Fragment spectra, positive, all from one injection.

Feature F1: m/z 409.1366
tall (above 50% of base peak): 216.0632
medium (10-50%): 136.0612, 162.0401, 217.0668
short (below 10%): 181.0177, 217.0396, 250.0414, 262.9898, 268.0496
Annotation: Tentative formulas, best first: C20H20F3N2O4+ (93% of fragment height). RT 2.1 min.

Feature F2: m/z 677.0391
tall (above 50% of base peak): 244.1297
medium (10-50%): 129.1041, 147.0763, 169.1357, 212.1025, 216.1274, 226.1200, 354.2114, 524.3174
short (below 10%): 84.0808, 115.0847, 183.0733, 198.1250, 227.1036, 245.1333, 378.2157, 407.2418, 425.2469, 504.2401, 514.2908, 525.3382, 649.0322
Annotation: Low-mass fragments fit 147.0763 C5H11N2O3+, 84.0808 C5H10N+. RT 3.6 min.

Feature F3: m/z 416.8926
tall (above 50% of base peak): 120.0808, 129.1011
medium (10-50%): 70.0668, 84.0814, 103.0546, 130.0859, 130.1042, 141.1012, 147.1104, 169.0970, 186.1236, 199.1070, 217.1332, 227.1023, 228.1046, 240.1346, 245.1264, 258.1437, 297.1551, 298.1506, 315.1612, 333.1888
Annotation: Low-mass fragments fit 120.0808 C8H10N+, 103.0546 C8H7+, 84.0814 C5H10N+. RT 3.8 min.

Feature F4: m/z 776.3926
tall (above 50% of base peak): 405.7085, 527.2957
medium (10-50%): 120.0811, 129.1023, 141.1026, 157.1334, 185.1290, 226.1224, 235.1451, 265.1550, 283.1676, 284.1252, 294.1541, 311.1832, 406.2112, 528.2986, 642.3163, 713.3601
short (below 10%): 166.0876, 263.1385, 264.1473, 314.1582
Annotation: Low-mass fragments fit 141.1026 C7H13N2O+, 120.0811 C8H10N+. RT 4.1 min.

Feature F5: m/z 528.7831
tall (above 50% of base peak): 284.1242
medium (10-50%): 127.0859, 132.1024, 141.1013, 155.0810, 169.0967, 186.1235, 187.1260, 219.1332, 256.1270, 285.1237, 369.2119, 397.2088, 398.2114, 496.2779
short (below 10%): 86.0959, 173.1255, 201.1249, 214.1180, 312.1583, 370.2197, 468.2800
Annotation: Low-mass fragments fit 132.1024 C6H14NO2+, 86.0959 C5H12N+. RT 4.2 min.

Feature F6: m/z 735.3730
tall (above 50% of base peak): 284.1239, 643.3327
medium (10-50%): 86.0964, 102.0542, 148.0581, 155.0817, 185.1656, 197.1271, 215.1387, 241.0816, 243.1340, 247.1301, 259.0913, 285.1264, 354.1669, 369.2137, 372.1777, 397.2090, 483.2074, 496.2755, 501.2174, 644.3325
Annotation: Low-mass fragments fit 102.0542 C4H8NO2+, 86.0964 C5H12N+. RT 4.2 min.

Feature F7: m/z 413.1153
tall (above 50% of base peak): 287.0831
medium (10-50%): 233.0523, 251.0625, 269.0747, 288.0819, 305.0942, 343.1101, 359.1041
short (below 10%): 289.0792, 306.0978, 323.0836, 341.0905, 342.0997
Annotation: Losses from the precursor: C6H10O5 to 251.0625, C6H12O6 to 233.0523. RT 4.4 min.

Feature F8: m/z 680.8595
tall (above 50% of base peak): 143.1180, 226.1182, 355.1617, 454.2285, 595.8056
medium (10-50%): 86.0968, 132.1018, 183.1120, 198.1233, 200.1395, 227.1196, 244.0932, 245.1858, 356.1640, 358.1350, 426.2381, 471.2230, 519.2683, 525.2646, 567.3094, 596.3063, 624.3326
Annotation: Low-mass fragments fit 86.0968 C5H12N+. RT 4.5 min.

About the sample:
Source given for the study: food metagenome
Instrument: maXis
Material: yogurt
Extract: ethanol
Method: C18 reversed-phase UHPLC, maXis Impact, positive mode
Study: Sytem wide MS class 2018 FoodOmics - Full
